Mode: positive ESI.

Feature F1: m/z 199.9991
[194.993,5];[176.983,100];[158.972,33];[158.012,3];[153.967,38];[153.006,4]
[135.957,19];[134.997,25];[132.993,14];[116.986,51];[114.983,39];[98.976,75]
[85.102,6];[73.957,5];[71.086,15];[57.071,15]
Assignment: Reads as inorganic or metal-containing ion. Estimated probability 0.80. The spectrum may be mixed. Elutes at 1.0 min. Collision energy 30.

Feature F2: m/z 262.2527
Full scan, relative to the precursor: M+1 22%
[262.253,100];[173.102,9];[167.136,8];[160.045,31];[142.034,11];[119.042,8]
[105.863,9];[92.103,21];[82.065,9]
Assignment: Composition C18H32N+; not identified further. This scan alone may not settle the call. Elutes at 1.2 min. Collision energy 30.

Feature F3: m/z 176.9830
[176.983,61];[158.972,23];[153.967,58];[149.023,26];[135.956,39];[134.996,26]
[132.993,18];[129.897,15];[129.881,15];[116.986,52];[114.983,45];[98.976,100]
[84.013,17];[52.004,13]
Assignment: Reads as inorganic or metal-containing ion. Estimated probability 0.80. The spectrum may be mixed. Elutes at 1.2 min. Collision energy 30.

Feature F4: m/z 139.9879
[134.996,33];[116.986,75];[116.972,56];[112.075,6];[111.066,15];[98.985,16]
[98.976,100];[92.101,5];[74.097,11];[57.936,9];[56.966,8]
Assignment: Reads as inorganic or metal-containing ion. Estimated probability 0.80. The spectrum may be mixed. Elutes at 1.0 min. Collision energy 30.

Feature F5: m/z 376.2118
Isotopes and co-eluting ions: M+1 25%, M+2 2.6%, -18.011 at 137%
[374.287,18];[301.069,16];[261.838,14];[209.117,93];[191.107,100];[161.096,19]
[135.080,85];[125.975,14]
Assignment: [M+NH4]+ of C21H26O5, probably Bisphenol A (2,3-dihydroxypropyl) glycidyl ether, CC(C)(c1ccc(OCC(O)CO)cc1)c1ccc(OCC2CO2)cc1. Likely class: Benzene and substituted derivatives. Estimated probability 0.87. Elutes at 1.0 min. Collision energy 30.
Chance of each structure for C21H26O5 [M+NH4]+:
- Bisphenol A (2,3-dihydroxypropyl) glycidyl ether, CC(C)(c1ccc(OCC(O)CO)cc1)c1ccc(OCC2CO2)cc1 0.87
- other 0.13
Peak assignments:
- m/z 135.080 C9H11O+
- m/z 161.096 C11H13O+
- m/z 191.107 C12H15O2+ (*C(C)(C)c1ccc(OCC2CO2)cc1)
- m/z 209.117 C12H17O3+ (*C(C)(C)c1ccc(OCC(O)CO)cc1)

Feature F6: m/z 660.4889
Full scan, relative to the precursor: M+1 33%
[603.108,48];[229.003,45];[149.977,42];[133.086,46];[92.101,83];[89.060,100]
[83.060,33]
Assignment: Ion formula probably C32H70NO12+. Some main peaks are unassigned, so the spectrum may be mixed. Elutes at 1.2 min. Collision energy 30.

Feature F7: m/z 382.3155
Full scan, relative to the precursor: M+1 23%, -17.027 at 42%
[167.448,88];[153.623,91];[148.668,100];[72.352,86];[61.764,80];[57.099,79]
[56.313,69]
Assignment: Composition C19H44NO6+; not identified further. This scan alone may not settle the call. Some main peaks are unassigned, so the spectrum may be mixed. Elutes at 1.1 min. Collision energy 30.

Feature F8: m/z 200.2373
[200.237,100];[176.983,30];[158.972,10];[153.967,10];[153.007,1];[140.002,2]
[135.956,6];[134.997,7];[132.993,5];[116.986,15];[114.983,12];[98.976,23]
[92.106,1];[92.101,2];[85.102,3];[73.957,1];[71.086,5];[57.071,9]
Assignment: Ion formula probably C13H30N+. The spectrum may be mixed. Elutes at 0.9 min. Collision energy 30.

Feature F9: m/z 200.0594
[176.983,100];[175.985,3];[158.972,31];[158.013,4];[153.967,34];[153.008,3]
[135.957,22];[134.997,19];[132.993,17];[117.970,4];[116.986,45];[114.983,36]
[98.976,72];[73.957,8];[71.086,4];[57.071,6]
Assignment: Likely calcium adduct ion: CaC8H13N2Na+. Estimated probability 0.72. The spectrum may be mixed. Elutes at 1.0 min. Collision energy 30.

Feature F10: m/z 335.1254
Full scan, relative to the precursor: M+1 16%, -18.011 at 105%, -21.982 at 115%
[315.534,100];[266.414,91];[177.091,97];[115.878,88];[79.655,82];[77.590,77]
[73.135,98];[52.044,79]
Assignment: Composition C19H20NaO4+; not identified further. This ion alone may not settle the call. Some main peaks are unassigned, so the spectrum may be mixed. Elutes at 1.2 min. Collision energy 30.

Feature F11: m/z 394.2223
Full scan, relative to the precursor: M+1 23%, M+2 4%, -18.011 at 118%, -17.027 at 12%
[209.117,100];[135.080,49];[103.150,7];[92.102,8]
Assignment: C21H28O6, seen as [M+NH4]+; assigned to Bisphenol A bis(2,3-dihydroxypropyl) ether, CC(C)(c1ccc(OCC(O)CO)cc1)c1ccc(OCC(O)CO)cc1. Likely class: Benzene and substituted derivatives. Estimated probability 0.93. Elutes at 1.1 min. Collision energy 30.
Chance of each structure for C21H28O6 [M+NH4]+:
- Bisphenol A bis(2,3-dihydroxypropyl) ether, CC(C)(c1ccc(OCC(O)CO)cc1)c1ccc(OCC(O)CO)cc1 0.93
- other 0.07
Peak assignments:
- m/z 135.080 C9H11O+
- m/z 209.117 C12H17O3+ (*C(C)(C)c1ccc(OCC(O)CO)cc1)

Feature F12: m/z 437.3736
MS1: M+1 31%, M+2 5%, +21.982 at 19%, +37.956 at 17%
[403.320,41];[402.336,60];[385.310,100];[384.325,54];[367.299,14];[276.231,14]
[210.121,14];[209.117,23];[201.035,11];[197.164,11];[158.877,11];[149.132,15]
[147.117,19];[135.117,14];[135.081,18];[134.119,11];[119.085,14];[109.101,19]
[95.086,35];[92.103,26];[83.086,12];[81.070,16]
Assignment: Unknown. Elutes at 1.2 min. Collision energy 30.

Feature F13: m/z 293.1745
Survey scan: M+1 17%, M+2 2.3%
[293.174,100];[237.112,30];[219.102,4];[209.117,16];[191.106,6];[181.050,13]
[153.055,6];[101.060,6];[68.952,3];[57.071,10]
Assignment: Ion formula probably C17H25O4+. This scan alone may not settle the call. Estimated probability 0.80. Elutes at 1.1 min. Collision energy 30.
Peak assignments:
- m/z 57.071 C4H9+
- m/z 101.060 C5H9O2+
- m/z 153.055 C8H9O3+
- m/z 181.050 C9H9O4+
- m/z 209.117 C12H17O3+ loss of C5H8O
- m/z 219.102 C13H15O3+ loss of C4H10O
- m/z 237.112 C13H17O4+ loss of C4H8
- m/z 293.174 C17H25O4+ (precursor)

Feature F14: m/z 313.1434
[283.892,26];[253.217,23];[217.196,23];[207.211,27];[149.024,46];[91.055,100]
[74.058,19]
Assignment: Tentatively Benzyl butyl phthalate, CCCCOC(=O)c1ccccc1C(=O)OCc1ccccc1 or a related isomer (C19H20O4, [M+H]+). Likely class: Benzene and substituted derivatives. Estimated probability 0.66. The spectrum may be mixed. Elutes at 1.0 min. Collision energy 30.
Chance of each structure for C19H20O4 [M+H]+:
- Benzyl butyl phthalate, CCCCOC(=O)c1ccccc1C(=O)OCc1ccccc1 0.66
- other 0.34
Peak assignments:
- m/z 91.055 C7H7+
- m/z 149.024 C8H5O3+

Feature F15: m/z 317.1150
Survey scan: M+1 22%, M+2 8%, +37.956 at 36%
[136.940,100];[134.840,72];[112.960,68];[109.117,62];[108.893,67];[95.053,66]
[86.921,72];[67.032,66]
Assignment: Composition C16H22KO4+; not identified further. This ion alone may not settle the call. Some main peaks are unassigned, so the spectrum may be mixed. Elutes at 0.9 min. Collision energy 30.

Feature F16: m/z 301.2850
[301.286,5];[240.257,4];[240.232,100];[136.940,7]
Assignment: Ion formula probably C17H37N2O2+. Estimated probability 0.62. The spectrum may be mixed. Elutes at 0.9 min. Collision energy 30.
Chance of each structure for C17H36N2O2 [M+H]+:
- lauramidopropyl dimethylamine oxide, CCCCCCCCCCCC(=O)NCCC[N+](C)(C)[O-] 0.48
- other 0.52
Peak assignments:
- m/z 240.232 C15H30NO+ loss of C2H7NO
- m/z 301.286 C17H37N2O2+ (precursor)

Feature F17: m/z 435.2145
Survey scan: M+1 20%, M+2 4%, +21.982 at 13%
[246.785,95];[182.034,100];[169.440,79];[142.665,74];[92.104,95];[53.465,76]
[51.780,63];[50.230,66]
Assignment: Ion formula probably C22H36KO6+. This ion alone may not settle the call. Some main peaks are unassigned, so the spectrum may be mixed. Elutes at 0.9 min. Collision energy 30.

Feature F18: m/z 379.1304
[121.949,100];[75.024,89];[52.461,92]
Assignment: Composition C21H24KO4+; not identified further. This ion alone may not settle the call. Some main peaks are unassigned, so the spectrum may be mixed. The spectrum may be mixed. Elutes at 1.0 min. Collision energy 30.

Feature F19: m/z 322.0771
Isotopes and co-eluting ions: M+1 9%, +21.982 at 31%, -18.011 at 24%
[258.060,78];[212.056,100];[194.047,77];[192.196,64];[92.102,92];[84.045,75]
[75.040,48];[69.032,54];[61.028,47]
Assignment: Composition C11H16NO10+; not identified further. This scan alone may not settle the call. Elutes at 0.9 min. Collision energy 30.

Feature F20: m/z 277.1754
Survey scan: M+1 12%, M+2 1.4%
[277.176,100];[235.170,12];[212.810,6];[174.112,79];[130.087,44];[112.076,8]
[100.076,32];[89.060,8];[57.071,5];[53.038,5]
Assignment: Ion formula probably C12H25N2O5+. Estimated probability 0.81. Elutes at 1.1 min. Collision energy 30.
Peak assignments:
- m/z 53.038 C4H5+
- m/z 57.071 C4H9+
- m/z 89.060 C4H9O2+
- m/z 100.076 C5H10NO+
- m/z 112.076 C6H10NO+
- m/z 130.087 C6H12NO2+
- m/z 174.112 C8H16NO3+
- m/z 277.176 C12H25N2O5+ (precursor)

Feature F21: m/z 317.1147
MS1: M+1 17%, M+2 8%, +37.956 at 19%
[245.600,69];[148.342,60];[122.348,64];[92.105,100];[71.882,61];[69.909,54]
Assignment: Ion formula probably C16H22KO4+. Some main peaks are unassigned, so the spectrum may be mixed. Elutes at 1.1 min. Collision energy 30.

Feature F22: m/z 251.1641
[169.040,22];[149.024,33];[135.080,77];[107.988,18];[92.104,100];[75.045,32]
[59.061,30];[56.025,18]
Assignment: Ion formula probably C15H23O3+. This scan alone may not settle the call. Some main peaks are unassigned, so the spectrum may be mixed. The spectrum may be mixed. Elutes at 1.2 min. Collision energy 30.

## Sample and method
Sample origin: Homo sapiens
Mass spectrometer: Thermo Q Exactive Orbitrap
Extract: MeOH:MeCN:H2O (5:3:2)
Material: cultured CD34+-derived reticulocytes
Method: lipidomics, positive mode
Study: Complete absence of GLUT1 does not impair human terminal erythroid differentiation
